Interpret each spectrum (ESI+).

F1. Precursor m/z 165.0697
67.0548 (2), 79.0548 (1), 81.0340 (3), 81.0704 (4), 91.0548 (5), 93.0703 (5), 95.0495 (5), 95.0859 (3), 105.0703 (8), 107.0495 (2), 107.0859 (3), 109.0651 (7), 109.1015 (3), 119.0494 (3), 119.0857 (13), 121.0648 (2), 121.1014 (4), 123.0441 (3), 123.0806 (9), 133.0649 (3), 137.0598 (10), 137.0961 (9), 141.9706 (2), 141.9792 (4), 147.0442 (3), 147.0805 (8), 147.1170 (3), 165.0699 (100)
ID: By mass alone: 91.0548 C7H7+. No formula scored well. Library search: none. tR 486 s.

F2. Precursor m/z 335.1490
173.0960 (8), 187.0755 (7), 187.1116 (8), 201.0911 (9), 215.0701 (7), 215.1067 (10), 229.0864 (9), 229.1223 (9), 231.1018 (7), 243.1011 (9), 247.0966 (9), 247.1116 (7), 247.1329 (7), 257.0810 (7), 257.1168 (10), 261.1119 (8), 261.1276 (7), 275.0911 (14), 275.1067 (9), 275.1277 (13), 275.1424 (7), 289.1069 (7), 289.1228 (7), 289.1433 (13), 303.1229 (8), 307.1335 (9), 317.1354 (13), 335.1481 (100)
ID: The ion is C18H23O6+. tR 485 s.
Peak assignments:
- m/z 173.0960 C12H13O+
- m/z 187.0755 C12H11O2+
- m/z 187.1116 C13H15O+
- m/z 201.0911 C13H13O2+
- m/z 215.0701 C13H11O3+
- m/z 215.1067 C14H15O2+
- m/z 229.0864 C14H13O3+
- m/z 229.1223 C15H17O2+
- m/z 231.1018 C14H15O3+
- m/z 247.0966 C14H15O4+ (C4H8O2 lost)
- m/z 247.1329 C15H19O3+ (C3H4O3 lost)
- m/z 257.0810 C15H13O4+ (C3H10O2 lost)
- m/z 261.1119 C15H17O4+ (C3H6O2 lost)
- m/z 275.1277 C16H19O4+ (C2H4O2 lost)
- m/z 289.1069 C16H17O5+ (C2H6O lost)
- m/z 289.1433 C17H21O4+ (CH2O2 lost)
- m/z 303.1229 C17H19O5+ (CH4O lost)
- m/z 335.1481 precursor

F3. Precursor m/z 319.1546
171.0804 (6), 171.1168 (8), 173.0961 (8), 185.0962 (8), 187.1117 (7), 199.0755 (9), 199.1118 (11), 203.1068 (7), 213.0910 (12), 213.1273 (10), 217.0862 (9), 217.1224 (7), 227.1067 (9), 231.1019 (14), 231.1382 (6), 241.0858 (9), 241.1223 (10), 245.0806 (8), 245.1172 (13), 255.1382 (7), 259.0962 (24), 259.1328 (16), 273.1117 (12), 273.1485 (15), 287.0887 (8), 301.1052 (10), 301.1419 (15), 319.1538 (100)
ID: The ion is C18H23O5+. tR 474 s.
Peak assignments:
- m/z 171.0804 C12H11O+
- m/z 171.1168 C13H15+
- m/z 173.0961 C12H13O+
- m/z 185.0962 C13H13O+
- m/z 187.1117 C13H15O+
- m/z 199.0755 C13H11O2+
- m/z 199.1118 C14H15O+
- m/z 203.1068 C13H15O2+
- m/z 213.0910 C14H13O2+
- m/z 213.1273 C15H17O+
- m/z 217.0862 C13H13O3+
- m/z 217.1224 C14H17O2+
- m/z 227.1067 C15H15O2+ (C3H8O3 lost)
- m/z 231.1019 C14H15O3+ (C4H8O2 lost)
- m/z 231.1382 C15H19O2+ (C3H4O3 lost)
- m/z 241.0858 C15H13O3+ (C3H10O2 lost)
- m/z 241.1223 C16H17O2+ (C2H6O3 lost)
- m/z 245.1172 C15H17O3+ (C3H6O2 lost)
- m/z 255.1382 C17H19O2+ (CH2O2 + H2O lost)
- m/z 259.1328 C16H19O3+ (C2H4O2 lost)
- m/z 273.1485 C17H21O3+ (CH2O2 lost)
- m/z 319.1538 precursor

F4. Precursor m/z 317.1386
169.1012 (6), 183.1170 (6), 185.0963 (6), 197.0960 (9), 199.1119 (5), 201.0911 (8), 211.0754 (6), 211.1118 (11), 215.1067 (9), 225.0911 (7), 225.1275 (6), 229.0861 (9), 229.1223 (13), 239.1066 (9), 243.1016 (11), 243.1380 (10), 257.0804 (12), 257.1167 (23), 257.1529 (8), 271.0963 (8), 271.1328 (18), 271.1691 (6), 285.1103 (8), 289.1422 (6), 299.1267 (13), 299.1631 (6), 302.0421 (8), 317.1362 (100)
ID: Neutral losses: C2H2O3 to 243.1380, C5H8O4 to 185.0963. By mass alone: 169.1012 C13H13+. No formula scored well. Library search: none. tR 477 s.

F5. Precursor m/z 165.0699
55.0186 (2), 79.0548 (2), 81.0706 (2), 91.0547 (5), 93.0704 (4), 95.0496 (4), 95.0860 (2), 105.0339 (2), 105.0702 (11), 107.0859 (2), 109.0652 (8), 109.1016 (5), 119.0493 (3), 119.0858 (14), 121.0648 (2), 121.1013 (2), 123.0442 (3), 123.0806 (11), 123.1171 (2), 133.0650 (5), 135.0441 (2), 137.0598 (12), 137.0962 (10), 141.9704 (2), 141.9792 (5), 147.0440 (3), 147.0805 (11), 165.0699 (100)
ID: By mass alone: 91.0547 C7H7+. No formula scored well. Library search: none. tR 475 s.

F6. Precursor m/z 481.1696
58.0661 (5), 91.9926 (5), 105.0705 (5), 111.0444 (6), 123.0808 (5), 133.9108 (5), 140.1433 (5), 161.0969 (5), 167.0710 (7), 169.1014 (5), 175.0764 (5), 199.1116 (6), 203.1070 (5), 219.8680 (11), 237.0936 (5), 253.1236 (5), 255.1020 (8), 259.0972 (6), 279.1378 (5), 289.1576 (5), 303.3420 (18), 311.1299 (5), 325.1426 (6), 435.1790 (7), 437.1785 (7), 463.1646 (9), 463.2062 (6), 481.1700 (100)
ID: By mass alone: 169.1014 C13H13+, 167.0710 C9H11O3+, 140.1433 C9H18N+, 123.0808 C8H11O+, 111.0444 C6H7O2+, 105.0705 C8H9+. No formula scored well. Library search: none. tR 476 s.

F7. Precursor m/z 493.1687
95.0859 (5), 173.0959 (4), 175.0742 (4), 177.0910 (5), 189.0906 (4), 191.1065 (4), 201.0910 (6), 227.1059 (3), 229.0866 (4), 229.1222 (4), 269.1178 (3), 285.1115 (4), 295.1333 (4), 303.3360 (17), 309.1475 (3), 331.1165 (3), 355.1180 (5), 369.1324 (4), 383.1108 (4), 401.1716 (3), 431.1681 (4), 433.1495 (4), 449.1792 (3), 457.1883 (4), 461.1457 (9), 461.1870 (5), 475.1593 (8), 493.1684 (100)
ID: Neutral losses: H2O to 475.1593, CO2 to 449.1792, C2H4O2 to 433.1495, C6H10O5 to 331.1165. By mass alone: 95.0859 C7H11+. No formula scored well. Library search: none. tR 474 s.

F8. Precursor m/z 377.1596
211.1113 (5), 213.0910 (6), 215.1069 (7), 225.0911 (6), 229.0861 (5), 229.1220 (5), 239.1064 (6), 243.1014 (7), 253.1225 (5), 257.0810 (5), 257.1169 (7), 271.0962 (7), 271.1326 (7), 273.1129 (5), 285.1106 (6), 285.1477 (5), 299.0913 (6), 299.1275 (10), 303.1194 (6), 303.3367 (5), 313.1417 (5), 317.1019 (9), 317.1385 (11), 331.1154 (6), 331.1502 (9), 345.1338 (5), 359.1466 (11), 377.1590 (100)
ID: Likely formula C20H24O7 ([M+H]+, ion C20H25O7+). tR 478 s.

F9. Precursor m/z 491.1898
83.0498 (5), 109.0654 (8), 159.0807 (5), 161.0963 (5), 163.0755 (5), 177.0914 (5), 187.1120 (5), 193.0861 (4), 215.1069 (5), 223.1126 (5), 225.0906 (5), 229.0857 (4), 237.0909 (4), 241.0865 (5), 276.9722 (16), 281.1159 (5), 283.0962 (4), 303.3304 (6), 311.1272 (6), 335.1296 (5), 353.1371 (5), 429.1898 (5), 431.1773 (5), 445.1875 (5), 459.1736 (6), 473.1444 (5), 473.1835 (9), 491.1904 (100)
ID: Ion formula probably C25H31O10+. This scan alone may not settle the call. tR 476 s.
Peak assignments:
- m/z 83.0498 C5H7O+
- m/z 109.0654 C7H9O+
- m/z 159.0807 C11H11O+
- m/z 161.0963 C11H13O+
- m/z 163.0755 C10H11O2+
- m/z 177.0914 C11H13O2+
- m/z 187.1120 C13H15O+
- m/z 193.0861 C11H13O3+
- m/z 215.1069 C14H15O2+
- m/z 223.1126 C16H15O+
- m/z 229.0857 C14H13O3+
- m/z 237.0909 C16H13O2+
- m/z 241.0865 C15H13O3+
- m/z 445.1875 C24H29O8+ (CH2O2 lost)
- m/z 473.1835 C25H29O9+ (H2O lost)
- m/z 491.1904 precursor

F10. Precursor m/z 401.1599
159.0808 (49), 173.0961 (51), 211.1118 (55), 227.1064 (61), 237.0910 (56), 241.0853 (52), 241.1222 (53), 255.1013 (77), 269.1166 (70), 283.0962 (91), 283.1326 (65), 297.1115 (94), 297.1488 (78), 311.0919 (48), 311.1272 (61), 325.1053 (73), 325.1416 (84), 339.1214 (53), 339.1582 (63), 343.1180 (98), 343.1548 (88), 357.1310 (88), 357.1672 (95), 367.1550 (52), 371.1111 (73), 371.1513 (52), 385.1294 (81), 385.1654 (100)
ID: Ion formula probably C22H25O7+. This scan alone may not settle the call. tR 475 s.
Peak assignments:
- m/z 159.0808 C11H11O+
- m/z 173.0961 C12H13O+
- m/z 211.1118 C15H15O+
- m/z 227.1064 C15H15O2+
- m/z 237.0910 C16H13O2+
- m/z 241.1222 C16H17O2+
- m/z 297.1488 C19H21O3+
- m/z 311.0919 C18H15O5+ (C4H10O2 lost)
- m/z 343.1180 C19H19O6+ (C3H6O lost)
- m/z 343.1548 C20H23O5+ (C2H2O2 lost)
- m/z 371.1513 C21H23O6+ (CH2O lost)
- m/z 385.1294 C21H21O7+ (CH4 lost)

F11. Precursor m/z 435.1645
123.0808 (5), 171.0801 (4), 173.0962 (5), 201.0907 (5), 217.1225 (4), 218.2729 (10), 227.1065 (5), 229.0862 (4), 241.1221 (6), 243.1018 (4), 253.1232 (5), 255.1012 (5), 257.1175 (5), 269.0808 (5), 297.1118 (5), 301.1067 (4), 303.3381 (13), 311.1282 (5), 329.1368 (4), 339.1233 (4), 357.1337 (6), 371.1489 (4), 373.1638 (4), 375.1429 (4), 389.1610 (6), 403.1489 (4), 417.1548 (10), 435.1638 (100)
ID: Ion formula probably C22H27O9+. tR 474 s.
Peak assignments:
- m/z 123.0808 C8H11O+
- m/z 171.0801 C12H11O+
- m/z 173.0962 C12H13O+
- m/z 201.0907 C13H13O2+
- m/z 217.1225 C14H17O2+
- m/z 227.1065 C15H15O2+
- m/z 229.0862 C14H13O3+
- m/z 241.1221 C16H17O2+
- m/z 243.1018 C15H15O3+
- m/z 253.1232 C17H17O2+
- m/z 257.1175 C16H17O3+
- m/z 269.0808 C16H13O4+
- m/z 311.1282 C19H19O4+
- m/z 339.1233 C20H19O5+ (C2H8O4 lost)
- m/z 357.1337 C20H21O6+ (C2H6O3 lost)
- m/z 371.1489 C21H23O6+ (CH2O2 + H2O lost)
- m/z 389.1610 C21H25O7+ (CH2O2 lost)
- m/z 417.1548 C22H25O8+ (H2O lost)
- m/z 435.1638 precursor
Possible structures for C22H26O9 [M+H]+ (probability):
- C=C(CO)C1CC(OC(C)=O)C23OC2C(CC2(C)OC2c2cc(C)c(o2)C1O)OC3=O 9%
- CC(=O)OC12OC3(C=C1C)OC(CC1C(C)C(=O)OC12)C1C(=O)OC2CC(C)(O)C3C21 4%
- none of these 87%

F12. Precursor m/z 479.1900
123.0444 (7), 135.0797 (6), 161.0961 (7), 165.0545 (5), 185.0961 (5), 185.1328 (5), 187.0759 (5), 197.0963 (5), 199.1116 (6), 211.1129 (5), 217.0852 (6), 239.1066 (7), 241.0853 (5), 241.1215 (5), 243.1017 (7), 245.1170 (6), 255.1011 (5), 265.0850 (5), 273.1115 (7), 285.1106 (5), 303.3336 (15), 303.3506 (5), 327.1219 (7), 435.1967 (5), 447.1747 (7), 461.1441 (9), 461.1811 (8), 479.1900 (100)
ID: Ion formula probably C24H31O10+. This scan alone may not settle the call. tR 479 s.

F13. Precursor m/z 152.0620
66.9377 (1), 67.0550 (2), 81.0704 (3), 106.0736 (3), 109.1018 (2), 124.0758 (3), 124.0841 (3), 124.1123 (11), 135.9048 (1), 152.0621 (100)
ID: No formula scored well. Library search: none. tR 483 s.

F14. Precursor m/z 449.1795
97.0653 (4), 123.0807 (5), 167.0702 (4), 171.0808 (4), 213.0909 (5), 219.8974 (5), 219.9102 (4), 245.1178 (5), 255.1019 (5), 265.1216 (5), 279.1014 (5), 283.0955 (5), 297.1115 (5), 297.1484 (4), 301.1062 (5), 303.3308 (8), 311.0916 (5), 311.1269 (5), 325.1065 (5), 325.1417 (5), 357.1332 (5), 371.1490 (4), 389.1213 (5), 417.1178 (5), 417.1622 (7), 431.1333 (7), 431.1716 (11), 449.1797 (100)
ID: Ion formula probably C23H29O9+. This scan alone may not settle the call. tR 472 s.

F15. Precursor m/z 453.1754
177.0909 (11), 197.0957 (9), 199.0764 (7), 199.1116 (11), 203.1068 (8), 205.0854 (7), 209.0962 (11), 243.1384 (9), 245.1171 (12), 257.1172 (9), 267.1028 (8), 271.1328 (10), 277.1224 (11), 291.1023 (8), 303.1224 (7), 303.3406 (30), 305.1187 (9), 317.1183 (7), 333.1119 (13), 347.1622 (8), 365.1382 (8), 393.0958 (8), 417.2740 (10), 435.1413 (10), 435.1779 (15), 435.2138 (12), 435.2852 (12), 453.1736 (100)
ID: No formula scored well. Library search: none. tR 475 s.

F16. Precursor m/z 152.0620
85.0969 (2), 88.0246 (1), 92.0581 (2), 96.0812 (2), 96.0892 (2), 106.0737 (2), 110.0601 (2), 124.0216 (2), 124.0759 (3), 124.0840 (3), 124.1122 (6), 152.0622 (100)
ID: No formula scored well. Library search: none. tR 477 s.

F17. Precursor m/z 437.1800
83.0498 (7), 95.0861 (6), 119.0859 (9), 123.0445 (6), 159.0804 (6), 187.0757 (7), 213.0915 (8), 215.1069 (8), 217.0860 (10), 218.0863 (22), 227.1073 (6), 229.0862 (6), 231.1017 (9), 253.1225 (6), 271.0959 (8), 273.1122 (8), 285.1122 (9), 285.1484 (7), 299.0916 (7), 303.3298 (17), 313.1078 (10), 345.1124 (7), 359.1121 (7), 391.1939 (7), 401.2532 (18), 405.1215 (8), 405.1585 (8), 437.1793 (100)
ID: By mass alone: 123.0445 C7H7O2+, 119.0859 C9H11+, 95.0861 C7H11+, 83.0498 C5H7O+. No formula scored well. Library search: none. tR 473 s.

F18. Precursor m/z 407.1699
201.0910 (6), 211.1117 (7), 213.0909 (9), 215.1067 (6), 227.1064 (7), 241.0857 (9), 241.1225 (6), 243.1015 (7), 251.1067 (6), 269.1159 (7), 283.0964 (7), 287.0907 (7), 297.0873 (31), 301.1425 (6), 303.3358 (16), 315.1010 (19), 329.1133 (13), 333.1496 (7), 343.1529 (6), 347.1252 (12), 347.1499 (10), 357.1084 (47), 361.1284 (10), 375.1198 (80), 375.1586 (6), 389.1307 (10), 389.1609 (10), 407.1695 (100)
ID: Ion formula probably C21H27O8+. tR 473 s.

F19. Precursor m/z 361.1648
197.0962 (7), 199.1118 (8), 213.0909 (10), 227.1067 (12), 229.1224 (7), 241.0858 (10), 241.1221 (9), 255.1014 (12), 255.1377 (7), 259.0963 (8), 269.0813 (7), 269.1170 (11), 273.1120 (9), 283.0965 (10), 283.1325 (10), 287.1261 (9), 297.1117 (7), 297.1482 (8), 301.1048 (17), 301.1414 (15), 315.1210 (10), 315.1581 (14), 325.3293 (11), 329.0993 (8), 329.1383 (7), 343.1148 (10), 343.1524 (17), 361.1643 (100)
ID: Likely formula C20H24O6 ([M+H]+, ion C20H25O6+). tR 480 s.

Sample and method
Listed for the study as a whole: Synechococcus, environmental samples
Acquired on: Orbitrap QExactive HF
Preparation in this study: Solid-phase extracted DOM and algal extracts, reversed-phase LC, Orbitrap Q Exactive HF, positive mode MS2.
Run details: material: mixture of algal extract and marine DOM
Title: DOM Interlab-LCMS 2021 - lab15
